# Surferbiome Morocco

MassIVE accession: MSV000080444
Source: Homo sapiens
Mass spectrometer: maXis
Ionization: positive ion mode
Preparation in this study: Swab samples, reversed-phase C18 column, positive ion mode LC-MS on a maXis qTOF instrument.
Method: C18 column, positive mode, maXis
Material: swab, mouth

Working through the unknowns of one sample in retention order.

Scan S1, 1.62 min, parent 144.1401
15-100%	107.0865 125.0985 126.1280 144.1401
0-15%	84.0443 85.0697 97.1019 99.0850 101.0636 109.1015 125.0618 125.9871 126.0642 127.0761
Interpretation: Tentative composition C8H18NO+.

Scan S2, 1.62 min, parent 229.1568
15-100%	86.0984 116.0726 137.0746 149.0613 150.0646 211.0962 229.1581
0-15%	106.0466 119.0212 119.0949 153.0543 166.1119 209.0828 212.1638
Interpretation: Tentative composition C11H21N2O3+. The call may need more than this one scan. Some main peaks are unassigned, so the spectrum may be mixed.

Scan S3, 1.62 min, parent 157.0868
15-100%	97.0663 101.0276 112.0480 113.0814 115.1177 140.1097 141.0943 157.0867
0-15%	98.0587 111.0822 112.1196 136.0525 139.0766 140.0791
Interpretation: Tentative composition C8H13O3+.

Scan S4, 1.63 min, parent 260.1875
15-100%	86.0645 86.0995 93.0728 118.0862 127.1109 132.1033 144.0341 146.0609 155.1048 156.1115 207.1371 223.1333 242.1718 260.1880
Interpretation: Tentative composition C13H26NO4+. The call may need more than this one scan. Some main peaks are unassigned, so the spectrum may be mixed.

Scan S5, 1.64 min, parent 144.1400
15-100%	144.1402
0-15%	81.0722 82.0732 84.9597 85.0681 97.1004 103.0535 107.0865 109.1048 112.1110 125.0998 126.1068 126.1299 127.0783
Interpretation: Mass differences fit H2O to 126.1299. Small ions: 126.1299 C8H16N+.

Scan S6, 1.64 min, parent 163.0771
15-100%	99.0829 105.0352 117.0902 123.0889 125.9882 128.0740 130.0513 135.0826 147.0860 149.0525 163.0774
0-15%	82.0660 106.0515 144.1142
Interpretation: Tentative composition C10H11O2+. A better scan would help confirm this.

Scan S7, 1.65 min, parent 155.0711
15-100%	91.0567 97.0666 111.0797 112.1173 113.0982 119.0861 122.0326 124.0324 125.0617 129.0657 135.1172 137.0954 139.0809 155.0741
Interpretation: Tentative composition C8H11O3+. A better scan would help confirm this.

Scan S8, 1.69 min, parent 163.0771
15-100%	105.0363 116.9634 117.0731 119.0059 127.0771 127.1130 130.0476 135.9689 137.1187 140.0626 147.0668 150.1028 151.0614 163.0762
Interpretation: Tentative composition C10H11O2+. A better scan would help confirm this. Some main peaks are unassigned, so the spectrum may be mixed.

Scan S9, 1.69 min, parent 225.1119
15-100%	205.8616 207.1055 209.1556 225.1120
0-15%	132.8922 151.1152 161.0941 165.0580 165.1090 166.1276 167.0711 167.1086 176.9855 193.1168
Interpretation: Tentative composition C12H17O4+. A better scan would help confirm this.

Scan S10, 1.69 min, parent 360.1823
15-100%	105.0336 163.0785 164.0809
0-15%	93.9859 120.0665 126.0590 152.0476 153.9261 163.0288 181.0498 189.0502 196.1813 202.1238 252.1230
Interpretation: Tentative composition C20H26NO5+.
Fragment ions: m/z 105.0336 C7H5O+; m/z 120.0665 C4H10NO3+; m/z 163.0785 C10H11O2+; m/z 181.0498 C9H9O4+; m/z 202.1238 C13H16NO+; m/z 252.1230 C13H18NO4+

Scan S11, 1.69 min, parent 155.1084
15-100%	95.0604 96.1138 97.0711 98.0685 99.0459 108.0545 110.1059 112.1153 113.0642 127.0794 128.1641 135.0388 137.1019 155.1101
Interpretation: Mass differences fit C4H8 to 99.0459.

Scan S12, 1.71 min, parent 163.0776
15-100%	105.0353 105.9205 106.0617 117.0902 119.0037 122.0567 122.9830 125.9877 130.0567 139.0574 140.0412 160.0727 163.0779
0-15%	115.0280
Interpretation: Tentative composition C10H11O2+. A better scan would help confirm this. Some main peaks are unassigned, so the spectrum may be mixed.

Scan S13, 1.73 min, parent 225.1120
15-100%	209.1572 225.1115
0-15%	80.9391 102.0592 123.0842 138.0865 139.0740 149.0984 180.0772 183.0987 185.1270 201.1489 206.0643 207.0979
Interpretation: Tentative composition C12H17O4+. A better scan would help confirm this.

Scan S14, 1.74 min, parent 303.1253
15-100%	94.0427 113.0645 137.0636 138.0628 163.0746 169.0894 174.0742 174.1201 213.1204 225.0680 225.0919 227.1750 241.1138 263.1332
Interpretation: Tentative composition C17H19O5+. A better scan would help confirm this. Some main peaks are unassigned, so the spectrum may be mixed.

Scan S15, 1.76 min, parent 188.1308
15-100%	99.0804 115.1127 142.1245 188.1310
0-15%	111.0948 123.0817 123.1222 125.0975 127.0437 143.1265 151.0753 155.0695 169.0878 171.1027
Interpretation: C9H18NO3+; most likely C9H17NO3 as [M+H]+. No structure assigned.
Fragment ions: m/z 99.0804 C6H11O+ loss of C3H7NO2; m/z 115.1127 C7H15O+ loss of C2H3NO2; m/z 123.0817 C8H11O+ loss of CH7NO2; m/z 125.0975 C8H13O+ loss of CH5NO2; m/z 142.1245 C8H16NO+ loss of CH2O2; m/z 171.1027 C9H15O3+ loss of NH3; m/z 188.1310 C9H18NO3+ precursor
